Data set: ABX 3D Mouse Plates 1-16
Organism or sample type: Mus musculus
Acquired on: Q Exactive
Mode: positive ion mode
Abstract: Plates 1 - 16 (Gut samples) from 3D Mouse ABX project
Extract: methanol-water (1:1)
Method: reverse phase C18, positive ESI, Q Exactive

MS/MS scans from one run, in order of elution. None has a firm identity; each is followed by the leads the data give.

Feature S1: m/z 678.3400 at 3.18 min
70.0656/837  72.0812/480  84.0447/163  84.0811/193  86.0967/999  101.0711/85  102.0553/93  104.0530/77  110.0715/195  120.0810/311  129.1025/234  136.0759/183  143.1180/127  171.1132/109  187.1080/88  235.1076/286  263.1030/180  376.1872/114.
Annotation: By mass alone: 171.1132 C8H15N2O2+, 143.1180 C7H15N2O+, 136.0759 C8H10NO+, 120.0810 C8H10N+, 110.0715 C5H8N3+, 102.0553 C4H8NO2+, 101.0711 C4H9N2O+, 86.0967 C5H12N+, 84.0811 C5H10N+, 84.0447 C4H6NO+, 72.0812 C4H10N+, 70.0656 C4H8N+. No confident formula. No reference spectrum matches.

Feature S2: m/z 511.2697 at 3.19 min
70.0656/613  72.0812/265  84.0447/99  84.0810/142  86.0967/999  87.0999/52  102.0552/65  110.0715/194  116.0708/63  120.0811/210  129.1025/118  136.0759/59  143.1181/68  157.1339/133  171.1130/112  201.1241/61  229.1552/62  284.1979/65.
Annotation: Best ion formula, uncertain: C23H39N6O5S+. This ion alone may not settle the call.
Assigned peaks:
- m/z 70.0656 C4H8N+
- m/z 72.0812 C4H10N+
- m/z 84.0447 C4H6NO+
- m/z 84.0810 C5H10N+
- m/z 86.0967 C5H12N+
- m/z 102.0552 C4H8NO2+
- m/z 110.0715 C5H8N3+
- m/z 116.0708 C5H10NO2+
- m/z 120.0811 C8H10N+
- m/z 136.0759 C8H10NO+
- m/z 143.1181 C7H15N2O+
- m/z 157.1339 C8H17N2O+
- m/z 171.1130 C8H15N2O2+
- m/z 201.1241 C9H17N2O3+
- m/z 229.1552 C11H21N2O3+
- m/z 284.1979 C14H26N3O3+

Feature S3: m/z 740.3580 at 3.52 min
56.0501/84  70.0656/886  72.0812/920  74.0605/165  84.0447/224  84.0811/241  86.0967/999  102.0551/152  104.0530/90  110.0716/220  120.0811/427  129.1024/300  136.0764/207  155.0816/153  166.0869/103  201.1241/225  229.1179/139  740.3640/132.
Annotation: Best ion formula, uncertain: C36H50N7O10+. This scan alone may not settle the call.
Assigned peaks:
- m/z 56.0501 C3H6N+
- m/z 70.0656 C4H8N+
- m/z 72.0812 C4H10N+
- m/z 74.0605 C3H8NO+
- m/z 84.0447 C4H6NO+
- m/z 84.0811 C5H10N+
- m/z 86.0967 C5H12N+
- m/z 102.0551 C4H8NO2+
- m/z 110.0716 C5H8N3+
- m/z 120.0811 C8H10N+
- m/z 136.0764 C8H10NO+
- m/z 155.0816 C7H11N2O2+
- m/z 166.0869 C9H12NO2+
- m/z 201.1241 C9H17N2O3+
- m/z 229.1179 C10H17N2O4+
- m/z 740.3640 C36H50N7O10+ (precursor)

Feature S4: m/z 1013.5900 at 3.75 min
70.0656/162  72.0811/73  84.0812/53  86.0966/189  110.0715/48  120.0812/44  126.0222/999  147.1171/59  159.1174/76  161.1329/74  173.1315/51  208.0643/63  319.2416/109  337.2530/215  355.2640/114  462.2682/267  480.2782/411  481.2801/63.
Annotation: By mass alone: 161.1329 C12H17+, 159.1174 C12H15+, 147.1171 C11H15+, 86.0966 C5H12N+, 84.0812 C5H10N+, 72.0811 C4H10N+, 70.0656 C4H8N+. No confident formula. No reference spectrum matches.

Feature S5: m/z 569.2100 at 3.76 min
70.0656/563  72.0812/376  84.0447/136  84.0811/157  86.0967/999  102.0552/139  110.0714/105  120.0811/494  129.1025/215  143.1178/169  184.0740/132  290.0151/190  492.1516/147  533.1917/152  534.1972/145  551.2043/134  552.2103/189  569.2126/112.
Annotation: By mass alone: 120.0811 C8H10N+, 110.0714 C5H8N3+, 102.0552 C4H8NO2+, 86.0967 C5H12N+, 84.0811 C5H10N+, 84.0447 C4H6NO+, 72.0812 C4H10N+, 70.0656 C4H8N+. No confident formula. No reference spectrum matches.

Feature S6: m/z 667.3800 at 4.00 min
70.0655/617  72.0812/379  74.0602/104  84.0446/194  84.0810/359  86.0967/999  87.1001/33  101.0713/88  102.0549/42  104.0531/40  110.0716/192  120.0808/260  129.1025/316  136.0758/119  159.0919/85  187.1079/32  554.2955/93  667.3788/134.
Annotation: Likely formula C33H52N6O7 ([M+Na]+, ion C33H52N6NaO7+). This ion alone may not settle the call.
Assigned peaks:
- m/z 70.0655 C4H8N+
- m/z 72.0812 C4H10N+
- m/z 74.0602 C3H8NO+
- m/z 84.0446 C4H6NO+
- m/z 84.0810 C5H10N+
- m/z 86.0967 C5H12N+
- m/z 101.0713 C4H9N2O+
- m/z 102.0549 C4H8NO2+
- m/z 110.0716 C5H8N3+
- m/z 120.0808 C8H10N+
- m/z 136.0758 C8H10NO+
- m/z 159.0919 C10H11N2+
- m/z 554.2955 C27H41N5NaO6+
- m/z 667.3788 C33H52N6NaO7+ (precursor)

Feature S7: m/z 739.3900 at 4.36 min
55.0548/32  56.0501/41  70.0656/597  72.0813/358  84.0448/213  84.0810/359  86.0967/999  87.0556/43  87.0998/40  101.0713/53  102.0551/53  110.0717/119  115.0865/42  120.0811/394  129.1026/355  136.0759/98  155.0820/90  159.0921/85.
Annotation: By mass alone: 159.0921 C10H11N2+, 155.0820 C7H11N2O2+, 136.0759 C8H10NO+, 120.0811 C8H10N+, 102.0551 C4H8NO2+, 101.0713 C4H9N2O+, 86.0967 C5H12N+, 84.0810 C5H10N+, 84.0448 C4H6NO+, 72.0813 C4H10N+, 70.0656 C4H8N+. No confident formula. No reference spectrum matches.

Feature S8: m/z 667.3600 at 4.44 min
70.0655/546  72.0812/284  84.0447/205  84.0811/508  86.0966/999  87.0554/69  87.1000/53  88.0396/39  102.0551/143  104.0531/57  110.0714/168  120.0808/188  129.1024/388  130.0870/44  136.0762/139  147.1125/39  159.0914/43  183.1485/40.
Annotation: By mass alone: 136.0762 C8H10NO+, 120.0808 C8H10N+, 110.0714 C5H8N3+, 102.0551 C4H8NO2+, 87.0554 C3H7N2O+, 86.0966 C5H12N+, 84.0811 C5H10N+, 84.0447 C4H6NO+, 72.0812 C4H10N+, 70.0655 C4H8N+. Formula candidates: C37H51N2O9+, score 0.08. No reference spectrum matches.
